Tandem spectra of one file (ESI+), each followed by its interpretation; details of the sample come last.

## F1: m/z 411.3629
>70%: 149.0965 [C10H13O+]. 10-30%: 343.2225	317.2480	177.0915	151.0757	150.0998	95.0857 [C7H11+]	81.0702 [C6H9+]	81.0338 [C5H5O+]. <10%: 344.2259	318.2516	299.2375	275.2010	193.1230	191.1073	133.1017	132.1024	123.1172 [C9H15+]	121.1016	109.1015 [C8H13+]	107.0858	95.0493	93.0701	86.0966	83.0858 [C6H11+]	71.0859	69.0703 [C5H9+]	67.0547 [C5H7+].
Ion formula probably C29H47O+. This ion alone may not settle the call. Confidence 0.90.

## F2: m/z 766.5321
>70%: 89.0599 [C4H9O2+]. 30-70%: 133.0864 [C6H13O3+]	71.0859 [C5H11+]. 10-30%: 291.2324 [C19H31O2+]	247.2060 [C17H27O+]	177.1127 [C8H17O4+]	121.0652 [C8H9O+]	87.0443 [C4H7O2+]	85.1014 [C6H13+]	57.0705 [C4H9+]. <10%: 292.2359	175.0971	165.0914 [C10H13O2+]	163.1120	149.0966	147.0810 [C10H11O+]	135.0810	131.0708 [C6H11O3+]	90.0633.
Tentatively CCCCCCCCCc1ccc(OCCOCCOCCOCCOCCOCCOCCOCCOCCOCCOCCOCCO)cc1 or a related isomer (C39H72O13, [M+NH4]+). Likely class: Phenol ethers. Confidence 0.53.
Structure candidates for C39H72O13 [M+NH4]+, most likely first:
CCCCCCCCCc1ccc(OCCOCCOCCOCCOCCOCCOCCOCCOCCOCCOCCOCCO)cc1 0.34
CCCCCCC(C)(C)c1ccc(OCCOCCOCCOCCOCCOCCOCCOCCOCCOCCOCCOCCO)cc1 0.10
CCC(C)CCC(CC)c1ccc(OCCOCCOCCOCCOCCOCCOCCOCCOCCOCCOCCOCCO)cc1 0.06
CCCCC(CCCC)c1ccc(OCCOCCOCCOCCOCCOCCOCCOCCOCCOCCOCCOCCO)cc1 0.03
something else 0.47

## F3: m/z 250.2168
>70%: 250.2169 [precursor]. <10%: 179.1434 [C12H19O+ (loss of C4H9N)]	135.1172 [C10H15+ (loss of C6H13NO)]	123.1171 [C9H15+ (loss of C7H13NO)]	121.1014 [C9H13+ (loss of C7H15NO)]	109.1014 [C8H13+ (loss of C8H15NO)]	107.0857 [C8H11+ (loss of C8H17NO)]	98.0602 [C5H8NO+ (loss of C11H20)]	97.1013 [C7H13+ (loss of C9H15NO)]	95.0856 [C7H11+ (loss of C9H17NO)]	95.0493 [C6H7O+ (loss of C10H21N)]	81.0701 [C6H9+ (loss of C10H19NO)]	81.0337 [C5H5O+ (loss of C11H23N)]	79.0545 [C6H7+ (loss of C10H21NO)]	72.0811 [C4H10N+ (loss of C12H18O)]	69.0703 [C5H9+ (loss of C11H19NO)]	67.0546 [C5H7+ (loss of C11H21NO)]	55.0548 [C4H7+ (loss of C12H21NO)].
Tentatively the lipid FA 12:2 amide of pyrrolidine (C16H27NO, [M+H]+). Confidence 0.54.

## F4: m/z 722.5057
>70%: 89.0599 [C4H9O2+]. 30-70%: 133.0864 [C6H13O3+]	71.0859 [C5H11+]. 10-30%: 291.2325 [C19H31O2+]	247.2061 [C17H27O+]	177.1127 [C8H17O4+]	121.0652 [C8H9O+]	87.0443 [C4H7O2+]	85.1014 [C6H13+]	57.0705 [C4H9+]. <10%: 292.2355	175.0971	165.0914 [C10H13O2+]	163.1121	149.0965	147.0809 [C10H11O+]	131.0708 [C6H11O3+]	90.0632.
Tentatively CCCCCCCCCc1ccc(OCCOCCOCCOCCOCCOCCOCCOCCOCCOCCOCCO)cc1 or a related isomer (C37H68O12, [M+NH4]+). Likely class: Phenol ethers. Confidence 0.53.
Structure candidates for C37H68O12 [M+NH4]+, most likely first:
CCCCCCCCCc1ccc(OCCOCCOCCOCCOCCOCCOCCOCCOCCOCCOCCO)cc1 0.37
CCCCCCC(C)(C)c1ccc(OCCOCCOCCOCCOCCOCCOCCOCCOCCOCCOCCO)cc1 0.11
CCC(C)CCC(CC)c1ccc(OCCOCCOCCOCCOCCOCCOCCOCCOCCOCCOCCO)cc1 0.06
something else 0.46

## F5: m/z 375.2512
>70%: 375.2512 [precursor]. <10%: 359.2951	347.2561 [C20H36NaO3+ (loss of CO)]	317.2479 [C21H33O2+ (loss of H3NaO2)]	149.1329 [C11H17+]	149.0965 [C10H13O+]	135.1173 [C10H15+]	121.1016 [C9H13+]	109.1015 [C8H13+]	107.0857 [C8H11+]	95.0857 [C7H11+]	81.0702 [C6H9+]	81.0338 [C5H5O+]	67.0547 [C5H7+].
Ion formula probably C21H36NaO4+. Confidence 0.59.

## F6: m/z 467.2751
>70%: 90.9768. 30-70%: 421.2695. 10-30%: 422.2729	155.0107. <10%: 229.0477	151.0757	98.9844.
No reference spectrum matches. Formula: undetermined. Neutral losses: CH2O2 to 421.2695. Small ions: 151.0757 C9H11O2+.

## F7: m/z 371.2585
>70%: 371.2585 [precursor]. 10-30%: 285.0101	95.0857 [C7H11+]	91.0575	90.9768	81.0702 [C6H9+]	73.0472. <10%: 356.0709	355.0706	303.1913	286.0102	235.1694 [C15H23O2+ (loss of C9H12O)]	157.1014 [C12H13+]	147.1173 [C11H15+]	145.1018	135.1173 [C10H15+]	121.1016 [C9H13+]	119.0860	109.1015 [C8H13+]	107.0858 [C8H11+]	107.0494 [C7H7O+]	105.0703	97.1014 [C7H13+]	93.0700 [C7H9+]	83.0859	76.0760	69.0704	67.0547 [C5H7+].
Ion formula probably C24H35O3+. Confidence 0.78.

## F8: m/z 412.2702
>70%: 151.0757 [C9H11O2+]. 30-70%: 177.0915 [C11H13O2+]. 10-30%: 275.2010 [C18H27O2+ (loss of C4H11NO4)]	191.1073 [C12H15O2+]. <10%: 335.2221	276.2044	205.1229 [C13H17O2+]	178.0948	165.0914	152.0791	149.0965 [C10H13O+]	137.1330	123.1172	109.1015	95.0857 [C7H11+]	83.0858	81.0702 [C6H9+]	69.0703.
[M+NH4]+ of C22H34O6; probably CCCCCC(CC(CCc1ccc(OC)c(OC)c1)OC(C)=O)OC(C)=O or a near isomer. Likely class: Fatty Acyls. Confidence 0.75.
Structure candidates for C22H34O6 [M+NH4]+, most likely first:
CCCCCC(CC(CCc1ccc(OC)c(OC)c1)OC(C)=O)OC(C)=O 0.75
something else 0.25

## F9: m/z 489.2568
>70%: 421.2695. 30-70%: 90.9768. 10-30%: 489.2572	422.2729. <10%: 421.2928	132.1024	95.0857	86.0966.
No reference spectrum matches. Formula: undetermined. Small ions: 132.1024 C6H14NO2+, 86.0966 C5H12N+.

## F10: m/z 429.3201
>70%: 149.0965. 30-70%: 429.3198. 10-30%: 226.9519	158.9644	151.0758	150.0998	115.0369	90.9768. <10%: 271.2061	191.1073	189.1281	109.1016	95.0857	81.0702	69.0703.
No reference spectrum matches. Formula: undetermined. Small ions: 151.0758 C9H11O2+, 149.0965 C10H13O+.

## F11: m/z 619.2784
>70%: 334.1423 [C19H21NNaO3+]	308.1264 [C17H19NNaO3+]. 10-30%: 619.2791 [precursor]	64.9779. <10%: 309.1298	121.0651 [C8H9O+]	91.8893.
Tentatively O=C(C1C(C=CC=Cc2ccc3c(c2)OCO3)C(C=Cc2ccc3c(c2)OCO3)C1C(=O)N1CCCCC1)N1CCCCC1 or a related isomer (C36H40N2O6, [M+Na]+). Likely class: Benzodioxoles. This ion alone may not settle the call. Confidence 0.51.

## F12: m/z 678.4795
>70%: 89.0599 [C4H9O2+]. 30-70%: 133.0865 [C6H13O3+]. 10-30%: 291.2324 [C19H31O2+]	247.2061 [C17H27O+]	177.1129 [C8H17O4+]	87.0443 [C4H7O2+]	85.1014 [C6H13+]	71.0860 [C5H11+]	57.0704 [C4H9+]. <10%: 121.0651 [C8H9O+].
Tentatively CC(C)CCCCCCc1ccc(OCCOCCOCCOCCOCCOCCOCCOCCOCCOCCO)cc1 or a related isomer (C35H64O11, [M+NH4]+). Likely class: Phenol ethers. Confidence 0.52.
Structure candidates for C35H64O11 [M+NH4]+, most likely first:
CCCCCCCCCc1ccc(OCCOCCOCCOCCOCCOCCOCCOCCOCCOCCO)cc1 0.29
CCCCCCC(C)(C)c1ccc(OCCOCCOCCOCCOCCOCCOCCOCCOCCOCCO)cc1 0.14
CC(C)C(C)CC(C)(C)c1ccc(OCCOCCOCCOCCOCCOCCOCCOCCOCCOCCO)cc1 0.06
CC(C)CCCCCCc1ccc(OCCOCCOCCOCCOCCOCCOCCOCCOCCOCCO)cc1 0.03
something else 0.48

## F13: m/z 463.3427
>70%: 149.0965 [C10H13O+]. 30-70%: 89.0599. 10-30%: 355.2639	309.2585	165.0914 [C10H13O2+]	151.0759 [C9H11O2+]	133.0864	109.1015 [C8H13+]	95.0857 [C7H11+]	81.0702 [C6H9+]. <10%: 421.2687	373.2740 [C24H37O3+ (loss of C4H10O2)]	362.2233	337.2533	191.1073 [C12H15O2+]	189.1280 [C13H17O+]	177.1127	150.0997	135.1172	123.1172	107.0858	102.0679	93.0701	80.0548	73.0289	71.0859	69.0703	57.0705.
Ion formula probably C28H47O5+. Confidence 0.77.

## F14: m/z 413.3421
>70%: 151.0757 [C9H11O2+]. 30-70%: 345.2382	191.1071 [C12H15O2+]. 10-30%: 273.2214 [C19H29O+ (loss of C9H16O)]	271.2055 [C19H27O+ (loss of C9H18O)]	255.2112 [C19H27+ (loss of C9H18O2)]	177.0917 [C11H13O2+]	165.0914 [C10H13O2+]	109.1015 [C8H13+]	95.0857 [C7H11+]	83.0494 [C5H7O+]	81.0702 [C6H9+]	69.0703 [C5H9+]. <10%: 253.1956 [C19H25+ (loss of C9H20O2)]	205.1230 [C13H17O2+]	161.1327 [C12H17+]	159.1172 [C12H15+]	152.0792	149.0967 [C10H13O+]	147.1174 [C11H15+]	135.1173 [C10H15+]	121.1015 [C9H13+]	119.0860 [C9H11+]	107.0858 [C8H11+]	84.0811	83.0857 [C6H11+]	64.9778	55.0548 [C4H7+].
Ion formula probably C28H45O2+. This spectrum alone may not be enough to confirm it. Confidence 0.62.
Structure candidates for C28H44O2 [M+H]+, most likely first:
CC(C)=CCCC(C)CCCC(C)=CCCC1(C)CCc2cc(O)c(C)c(C)c2O1 0.17
CC(=CCCC1(C)CCc2c(C)c(O)cc(C)c2O1)CCC=C(C)CCCC(C)C 0.09
something else 0.74

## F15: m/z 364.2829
>70%: 364.2830 [precursor]. 10-30%: 95.0857 [C7H11+]	90.9769	89.0599.
Composition C20H39NNaO3+; not identified further. Likely class: Carboxylic acids and derivatives. This ion alone may not settle the call. Confidence 0.98.

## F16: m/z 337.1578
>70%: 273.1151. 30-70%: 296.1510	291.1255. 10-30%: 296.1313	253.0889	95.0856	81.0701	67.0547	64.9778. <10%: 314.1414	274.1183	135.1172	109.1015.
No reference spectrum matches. Formula: undetermined. Small ions: 135.1172 C10H15+, 109.1015 C8H13+, 95.0856 C7H11+, 81.0701 C6H9+, 67.0547 C5H7+.

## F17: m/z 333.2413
>70%: 333.2405 [precursor]. 10-30%: 113.0600 [C6H9O2+]	85.0286 [C4H5O2+]. <10%: 317.2473	217.1953 [C16H25+ (loss of C3H9NaO3)]	177.0914	161.1326 [C12H17+ (loss of C7H17NaO3)]	145.1017 [C11H13+ (loss of C8H21NaO3)]	145.0652	137.0601 [C8H9O2+ (loss of C11H25NaO)]	135.1173 [C10H15+ (loss of C9H19NaO3)]	133.1017 [C10H13+]	131.0859 [C10H11+]	121.1016 [C9H13+]	119.0859 [C9H11+]	109.1015 [C8H13+]	107.0857 [C8H11+]	105.0702 [C8H9+]	95.0857 [C7H11+]	95.0493 [C6H7O+]	93.0701 [C7H9+]	91.0544 [C7H7+]	87.0443 [C4H7O2+]	83.0106 [C2H4NaO2+]	81.0701 [C6H9+]	79.0545 [C6H7+]	69.0703 [C5H9+]	67.0547 [C5H7+].
Ion formula probably C19H34NaO3+. Confidence 0.78.

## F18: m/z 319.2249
>70%: 319.2249 [precursor]. <10%: 283.2636	266.2564	265.2530	248.2457	247.2424	177.1643 [C13H21+ (loss of C5H11NaO3)]	163.1484 [C12H19+ (loss of C6H13NaO3)]	153.1278 [C10H17O+ (loss of C8H15NaO2)]	149.1329 [C11H17+ (loss of C7H15NaO3)]	139.1123 [C9H15O+ (loss of C9H17NaO2)]	135.1173 [C10H15+ (loss of C8H17NaO3)]	125.0965 [C8H13O+ (loss of C10H19NaO2)]	123.1172 [C9H15+ (loss of C9H17NaO3)]	121.1015 [C9H13+ (loss of C9H19NaO3)]	109.1015 [C8H13+]	107.0858 [C8H11+]	97.1014 [C7H13+]	97.0650 [C6H9O+]	95.0857 [C7H11+]	93.0701 [C7H9+]	85.1014 [C6H13+]	83.0858 [C6H11+]	81.0702 [C6H9+]	71.0859 [C5H11+]	69.0703 [C5H9+]	67.0547 [C5H7+]	57.0704 [C4H9+].
Ion formula probably C18H32NaO3+. Confidence 0.50.

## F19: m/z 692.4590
>70%: 103.0392 [C4H7O3+]. 30-70%: 87.0443 [C4H7O2+]. 10-30%: 291.2323 [C19H31O2+]	247.2061 [C17H27O+]	133.0864 [C6H13O3+]	131.0708 [C6H11O3+]	89.0599 [C4H9O2+]	85.1014 [C6H13+]	71.0859 [C5H11+]	57.0705 [C4H9+]. <10%: 421.2698	292.2358	235.1181	175.0970 [C8H15O4+]	165.0915 [C10H13O2+]	147.0809 [C10H11O+]	147.0656 [C6H11O4+]	135.0809	121.0652 [C8H9O+]	104.0425	103.0756	90.9768	59.0497 [C3H7O+].
Tentatively CCCCCCCCCc1ccc(OCCOCCOCCOCCOCCOCCOCCOCCOCCOCC(=O)O)cc1 or a related isomer (C35H62O12, [M+NH4]+). Confidence 0.53.
Structure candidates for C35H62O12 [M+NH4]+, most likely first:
CCCCCCCCCc1ccc(OCCOCCOCCOCCOCCOCCOCCOCCOCCOCC(=O)O)cc1 0.42
CCC(C)CCC(CC)c1ccc(OCCOCCOCCOCCOCCOCCOCCOCCOCCOCC(=O)O)cc1 0.06
something else 0.52
